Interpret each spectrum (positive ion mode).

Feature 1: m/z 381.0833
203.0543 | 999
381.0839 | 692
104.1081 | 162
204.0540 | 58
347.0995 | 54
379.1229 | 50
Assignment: Composition C15H18NaO10+; not identified further. This scan alone may not settle the call. Estimated probability 0.91. Retention time: 0.3 min.

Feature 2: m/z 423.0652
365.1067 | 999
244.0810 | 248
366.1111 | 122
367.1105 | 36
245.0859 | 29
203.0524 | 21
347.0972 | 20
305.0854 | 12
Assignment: Ranked ion formulas (unconfirmed): C14H21ClNaO11+ 0.09. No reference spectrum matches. Retention time: 0.3 min.

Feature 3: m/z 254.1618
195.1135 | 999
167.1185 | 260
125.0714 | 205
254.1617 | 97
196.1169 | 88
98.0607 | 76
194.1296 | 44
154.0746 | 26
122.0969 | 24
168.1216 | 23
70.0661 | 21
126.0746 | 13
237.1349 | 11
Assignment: [M+H]+ of C11H19N5O2; a weak lead is Verpacamide A, NC(N)=NCCCC1NC(=O)C2CCCN2C1=O or something close to it. Class: Carboxylic acids and derivatives. Estimated probability 0.58. Retention time: 0.4 min.
Assigned peaks: m/z 98.0607 C5H8NO+ (loss of C6H12N4O); m/z 125.0714 C6H9N2O+ (loss of C5H11N3O); m/z 167.1185 C9H15N2O+ (loss of C2H5N3O); m/z 194.1296 C10H16N3O+ (loss of CH4N2O); m/z 195.1135 C10H15N2O2+ (loss of CH5N3); m/z 254.1617 C11H20N5O2+ precursor
Candidates for C11H19N5O2 [M+H]+, with the chance of each: Verpacamide A, NC(N)=NCCCC1NC(=O)C2CCCN2C1=O, p=58%; other, p=42%

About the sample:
Source given for the study: food metagenome
Acquired on: maXis
Extract: ethanol-water (19:1)
Setting: solid material, frozen
Material: Infant_formula_NFS
Method: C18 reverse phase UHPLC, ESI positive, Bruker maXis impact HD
Study: GFOP - Food - Beverage - Data set 1
